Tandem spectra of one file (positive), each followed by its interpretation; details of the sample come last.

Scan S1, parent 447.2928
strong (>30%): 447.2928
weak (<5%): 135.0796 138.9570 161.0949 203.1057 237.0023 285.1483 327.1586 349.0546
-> Composition C21H44NaO8+; not identified further. Another ion of the same compound would help confirm this. Eluted at 11.8 min.

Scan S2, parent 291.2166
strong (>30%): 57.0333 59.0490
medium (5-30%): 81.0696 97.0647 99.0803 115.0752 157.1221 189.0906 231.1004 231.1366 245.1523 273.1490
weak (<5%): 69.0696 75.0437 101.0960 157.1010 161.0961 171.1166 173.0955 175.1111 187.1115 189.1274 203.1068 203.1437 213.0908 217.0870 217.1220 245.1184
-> [M+H]+ of C15H30O5; a weak lead is C=CCOCC(C)OCC(C)OCC(C)OCC(C)O or something close to it. Confidence 0.51. Eluted at 11.8 min.
Candidates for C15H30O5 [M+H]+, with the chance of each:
C=CCOCC(C)OCC(C)OCC(C)OCC(C)O (0.40)
2-[2-[2-(2-prop-2-enoxypropoxy)propoxy]propoxy]propan-1-ol, C=CCOC(C)COC(C)COC(C)COC(C)CO (0.18)
not listed (0.42)
Fragment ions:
m/z 157.1221 C9H17O2+ loss of C6H14O3
m/z 115.0752 C6H11O2+ loss of C9H20O3
m/z 99.0803 C6H11O+ loss of C9H20O4
m/z 97.0647 C6H9O+ loss of C9H22O4
m/z 81.0696 C6H9+
m/z 59.0490 C3H7O+
m/z 57.0333 C3H5O+

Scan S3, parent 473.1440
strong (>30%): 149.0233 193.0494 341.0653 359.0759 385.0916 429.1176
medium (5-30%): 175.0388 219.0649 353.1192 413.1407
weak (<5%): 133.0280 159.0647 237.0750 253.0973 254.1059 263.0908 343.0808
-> [M+H]+ of C24H24O10; a weak lead is O=C1OCCOCCOC(=O)c2cccc(c2)C(=O)OCCOCCOC(=O)c2cccc1c2 or something close to it. Likely class: Carboxylic acids and derivatives. Confidence 0.52. Eluted at 11.8 min.
Candidates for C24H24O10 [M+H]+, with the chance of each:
O=C1OCCOCCOC(=O)c2ccc(cc2)C(=O)OCCOCCOC(=O)c2ccc1cc2 (0.30)
O=C1OCCOCCOC(=O)c2cccc(c2)C(=O)OCCOCCOC(=O)c2cccc1c2 (0.10)
O=C1OCCOCCOC(=O)c2ccccc2C(=O)OCCOCCOC(=O)c2ccccc21 (0.05)
not listed (0.55)
Fragment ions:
m/z 429.1176 C22H21O9+ loss of C2H4O
m/z 385.0916 C20H17O8+ loss of C4H8O2
m/z 359.0759 C18H15O8+ loss of C6H10O2
m/z 341.0653 C18H13O7+ loss of C6H12O3
m/z 263.0908 C14H15O5+
m/z 219.0649 C12H11O4+
m/z 193.0494 C10H9O4+
m/z 175.0388 C10H7O3+
m/z 149.0233 C8H5O3+

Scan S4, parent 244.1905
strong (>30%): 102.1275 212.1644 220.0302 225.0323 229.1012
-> Tentative composition C13H26NO3+. Eluted at 11.8 min.

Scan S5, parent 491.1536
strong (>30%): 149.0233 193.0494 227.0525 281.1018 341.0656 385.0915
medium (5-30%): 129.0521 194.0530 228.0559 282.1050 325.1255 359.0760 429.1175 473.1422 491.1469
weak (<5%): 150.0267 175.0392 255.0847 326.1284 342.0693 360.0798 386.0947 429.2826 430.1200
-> Composition C24H27O11+; not identified further. Likely class: Carboxylic acids and derivatives. This scan alone may not settle the call. Confidence 0.96. Eluted at 11.9 min.
Fragment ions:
m/z 473.1422 C24H25O10+ loss of H2O
m/z 429.1175 C22H21O9+ loss of C2H6O2
m/z 385.0915 C20H17O8+ loss of C4H10O3
m/z 359.0760 C18H15O8+ loss of C6H12O3
m/z 341.0656 C18H13O7+ loss of C6H14O4
m/z 281.1018 C14H17O6+
m/z 193.0494 C10H9O4+
m/z 149.0233 C8H5O3+

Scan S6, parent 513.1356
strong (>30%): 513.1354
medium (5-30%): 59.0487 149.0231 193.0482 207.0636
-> Tentative composition C24H26NaO11+. This scan alone may not settle the call. Confidence 0.81. Eluted at 11.9 min.
Fragment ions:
m/z 513.1354 C24H26NaO11+ precursor
m/z 149.0231 C8H5O3+
m/z 59.0487 C3H7O+

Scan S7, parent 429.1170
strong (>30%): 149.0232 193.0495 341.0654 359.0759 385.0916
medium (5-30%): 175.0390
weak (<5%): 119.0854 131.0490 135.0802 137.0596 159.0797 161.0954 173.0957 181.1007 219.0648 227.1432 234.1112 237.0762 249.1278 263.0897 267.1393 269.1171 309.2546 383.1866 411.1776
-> C22H21O9+; most likely C22H20O9 as [M+H]+. No structure assigned. Likely class: Carboxylic acids and derivatives. Confidence 0.85. Eluted at 12.0 min.
Candidates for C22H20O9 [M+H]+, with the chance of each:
O=C1OCCOCCOC(=O)c2cccc(c2)C(=O)OCCOC(=O)c2cccc1c2 (0.27)
O=C1OCCOCCOC(=O)c2ccc(cc2)C(=O)OCCOC(=O)c2ccc1cc2 (0.27)
not listed (0.46)
Fragment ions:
m/z 385.0916 C20H17O8+ loss of C2H4O
m/z 359.0759 C18H15O8+ loss of C4H6O
m/z 341.0654 C18H13O7+ loss of C4H8O2
m/z 193.0495 C10H9O4+
m/z 175.0390 C10H7O3+
m/z 149.0232 C8H5O3+

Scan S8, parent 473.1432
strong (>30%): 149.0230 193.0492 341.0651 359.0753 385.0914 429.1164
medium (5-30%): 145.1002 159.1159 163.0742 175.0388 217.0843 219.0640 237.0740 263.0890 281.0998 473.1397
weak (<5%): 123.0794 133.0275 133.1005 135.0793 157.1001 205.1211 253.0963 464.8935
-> [M+H]+ of C24H24O10; a weak lead is O=C1OCCOCCOC(=O)c2cccc(c2)C(=O)OCCOCCOC(=O)c2cccc1c2 or something close to it. Likely class: Carboxylic acids and derivatives. Confidence 0.52. Eluted at 12.0 min.
Candidates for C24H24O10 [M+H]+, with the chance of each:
O=C1OCCOCCOC(=O)c2ccc(cc2)C(=O)OCCOCCOC(=O)c2ccc1cc2 (0.30)
O=C1OCCOCCOC(=O)c2cccc(c2)C(=O)OCCOCCOC(=O)c2cccc1c2 (0.10)
O=C1OCCOCCOC(=O)c2ccccc2C(=O)OCCOCCOC(=O)c2ccccc21 (0.05)
not listed (0.55)
Fragment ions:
m/z 473.1397 C24H25O10+ precursor
m/z 429.1164 C22H21O9+ loss of C2H4O
m/z 385.0914 C20H17O8+ loss of C4H8O2
m/z 359.0753 C18H15O8+ loss of C6H10O2
m/z 341.0651 C18H13O7+ loss of C6H12O3
m/z 219.0640 C12H11O4+
m/z 193.0492 C10H9O4+
m/z 175.0388 C10H7O3+
m/z 163.0742 C10H11O2+
m/z 159.1159 C12H15+
m/z 157.1001 C12H13+
m/z 149.0230 C8H5O3+
m/z 145.1002 C11H13+
m/z 135.0793 C9H11O+
m/z 133.1005 C10H13+
m/z 133.0275 C8H5O2+
m/z 123.0794 C8H11O+

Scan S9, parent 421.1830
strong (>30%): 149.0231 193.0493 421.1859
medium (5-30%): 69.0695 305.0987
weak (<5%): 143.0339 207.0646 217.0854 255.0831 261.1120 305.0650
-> Low-mass fragments fit 69.0695 C5H9+. Formula candidates: C20H30NaO8+ (score 0.33, explains 89%). Eluted at 12.0 min.

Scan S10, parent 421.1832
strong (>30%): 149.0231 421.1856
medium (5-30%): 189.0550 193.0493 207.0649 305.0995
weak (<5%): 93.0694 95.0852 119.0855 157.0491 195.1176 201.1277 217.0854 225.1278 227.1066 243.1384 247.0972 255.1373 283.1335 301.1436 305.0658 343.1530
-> Low-mass fragments fit 157.0491 C7H9O4+, 119.0855 C9H11+. Eluted at 12.2 min.

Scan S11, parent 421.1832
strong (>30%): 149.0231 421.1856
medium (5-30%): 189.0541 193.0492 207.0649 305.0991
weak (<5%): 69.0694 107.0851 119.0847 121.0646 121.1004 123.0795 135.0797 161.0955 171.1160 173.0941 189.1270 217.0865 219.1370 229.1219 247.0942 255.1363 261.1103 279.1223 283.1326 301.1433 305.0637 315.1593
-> Low-mass fragments fit 171.1160 C13H15+, 69.0694 C5H9+. Eluted at 12.2 min.

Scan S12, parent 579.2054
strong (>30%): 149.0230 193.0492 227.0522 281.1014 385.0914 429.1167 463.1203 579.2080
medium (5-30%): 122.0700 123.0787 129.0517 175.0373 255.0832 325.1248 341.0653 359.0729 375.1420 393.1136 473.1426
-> Tentative composition C26H36NaO13+. This scan alone may not settle the call. Confidence 0.74. Eluted at 12.2 min.
Fragment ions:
m/z 579.2080 C26H36NaO13+ precursor
m/z 473.1426 C24H25O10+ loss of C2H11NaO3
m/z 463.1203 C20H24NaO11+ loss of C6H12O2
m/z 393.1136 C17H22NaO9+ loss of C9H14O4
m/z 359.0729 C16H16NaO8+
m/z 325.1248 C14H22NaO7+
m/z 281.1014 C14H17O6+
m/z 255.0832 C10H16NaO6+
m/z 227.0522 C8H12NaO6+
m/z 193.0492 C10H9O4+
m/z 149.0230 C8H5O3+
m/z 129.0517 C4H10NaO3+
m/z 123.0787 C6H12NaO+

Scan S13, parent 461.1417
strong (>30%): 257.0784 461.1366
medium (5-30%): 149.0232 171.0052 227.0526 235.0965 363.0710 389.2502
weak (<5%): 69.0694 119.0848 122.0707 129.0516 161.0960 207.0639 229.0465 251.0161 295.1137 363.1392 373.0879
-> Low-mass fragments fit 122.0707 C6H8N3+, 69.0694 C5H9+. Eluted at 12.3 min.

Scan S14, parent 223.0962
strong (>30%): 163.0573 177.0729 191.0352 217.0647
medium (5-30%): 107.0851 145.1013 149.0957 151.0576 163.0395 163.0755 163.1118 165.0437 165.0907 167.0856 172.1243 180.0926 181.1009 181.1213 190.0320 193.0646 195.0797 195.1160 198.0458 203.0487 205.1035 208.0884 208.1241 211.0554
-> Composition C12H15O4+; not identified further. This scan alone may not settle the call. Eluted at 12.4 min.

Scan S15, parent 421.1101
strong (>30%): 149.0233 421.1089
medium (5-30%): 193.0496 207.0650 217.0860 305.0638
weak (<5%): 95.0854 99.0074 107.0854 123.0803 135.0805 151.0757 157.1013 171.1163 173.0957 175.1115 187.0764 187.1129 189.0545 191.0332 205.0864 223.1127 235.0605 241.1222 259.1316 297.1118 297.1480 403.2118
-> C18H22NaO10+; most likely C18H22O10 as [M+Na]+. No structure assigned. Another ion of the same compound would help confirm this. Confidence 0.85. Eluted at 12.6 min.
Fragment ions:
m/z 421.1089 C18H22NaO10+ precursor
m/z 259.1316 C16H19O3+ loss of C2H3NaO7
m/z 241.1222 C16H17O2+ loss of C2H5NaO8
m/z 235.0605 C12H11O5+ loss of C6H11NaO5
m/z 217.0860 C13H13O3+
m/z 207.0650 C11H11O4+
m/z 205.0864 C12H13O3+
m/z 193.0496 C10H9O4+
m/z 191.0332 C10H7O4+
m/z 189.0545 C11H9O3+
m/z 175.1115 C12H15O+
m/z 173.0957 C12H13O+
m/z 171.1163 C13H15+
m/z 157.1013 C12H13+
m/z 151.0757 C9H11O2+
m/z 149.0233 C8H5O3+
m/z 135.0805 C9H11O+
m/z 123.0803 C8H11O+
m/z 107.0854 C8H11+
m/z 99.0074 C4H3O3+
m/z 95.0854 C7H11+

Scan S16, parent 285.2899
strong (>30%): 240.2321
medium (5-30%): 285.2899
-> C17H37N2O+; most likely C17H36N2O as [M+H]+. No structure assigned. This scan alone may not settle the call. Confidence 0.83. Eluted at 12.7 min.
Candidates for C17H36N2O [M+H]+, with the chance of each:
N-[3-(Dimethylamino)propyl]dodecanamide, CCCCCCCCCCCC(=O)NCCCN(C)C (0.42)
N-[2-(dimethylamino)ethyl]tridecanamide, CCCCCCCCCCCCC(=O)NCCN(C)C (0.06)
N-[3-(ethylamino)propyl]dodecanamide, CCCCCCCCCCCC(=O)NCCCNCC (0.04)
not listed (0.48)
Fragment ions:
m/z 285.2899 C17H37N2O+ precursor
m/z 240.2321 C15H30NO+ loss of C2H7N

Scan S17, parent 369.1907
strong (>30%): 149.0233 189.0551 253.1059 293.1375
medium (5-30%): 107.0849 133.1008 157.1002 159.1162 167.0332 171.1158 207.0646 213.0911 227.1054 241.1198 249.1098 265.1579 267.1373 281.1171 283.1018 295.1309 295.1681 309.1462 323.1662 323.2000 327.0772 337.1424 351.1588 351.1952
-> Tentative composition C19H29O7+. Confidence 0.51. Eluted at 12.7 min.
Fragment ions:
m/z 293.1375 C16H21O5+ loss of C3H8O2
m/z 281.1171 C18H17O3+ loss of CH12O4
m/z 267.1373 C18H19O2+ loss of CH10O5
m/z 253.1059 C13H17O5+ loss of C6H12O2
m/z 207.0646 C11H11O4+ loss of C8H18O3
m/z 189.0551 C11H9O3+ loss of C8H20O4
m/z 171.1158 C13H15+ loss of C6H14O7
m/z 167.0332 C8H7O4+
m/z 159.1162 C12H15+
m/z 157.1002 C12H13+
m/z 149.0233 C8H5O3+
m/z 133.1008 C10H13+
m/z 107.0849 C8H11+

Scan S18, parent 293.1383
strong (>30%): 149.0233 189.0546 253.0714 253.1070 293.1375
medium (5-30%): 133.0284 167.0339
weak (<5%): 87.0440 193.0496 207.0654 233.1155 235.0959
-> Tentative composition C16H21O5+. Confidence 0.78. Eluted at 12.8 min.
Fragment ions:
m/z 293.1375 C16H21O5+ precursor
m/z 253.1070 C13H17O5+ loss of C3H4
m/z 207.0654 C11H11O4+ loss of C5H10O
m/z 193.0496 C10H9O4+ loss of C6H12O
m/z 189.0546 C11H9O3+ loss of C5H12O2
m/z 167.0339 C8H7O4+ loss of C8H14O
m/z 149.0233 C8H5O3+ loss of C8H16O2
m/z 133.0284 C8H5O2+ loss of C8H16O3

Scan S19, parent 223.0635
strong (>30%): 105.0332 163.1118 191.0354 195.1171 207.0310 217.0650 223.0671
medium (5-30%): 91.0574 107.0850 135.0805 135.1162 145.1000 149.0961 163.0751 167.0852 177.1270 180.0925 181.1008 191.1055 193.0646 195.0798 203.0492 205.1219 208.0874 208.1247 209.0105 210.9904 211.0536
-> Low-mass fragments fit 135.0805 C9H11O+, 107.0850 C8H11+. Eluted at 12.9 min.

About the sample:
Source given for the study: environmental samples
Mass spectrometer: Q Exactive
Preparation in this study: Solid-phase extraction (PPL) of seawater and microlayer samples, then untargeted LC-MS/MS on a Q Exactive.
Sample metadata: setting: seaspray mesocosm; material: dissolved organic matter; extract: solid-phase extraction (PPL)
Title: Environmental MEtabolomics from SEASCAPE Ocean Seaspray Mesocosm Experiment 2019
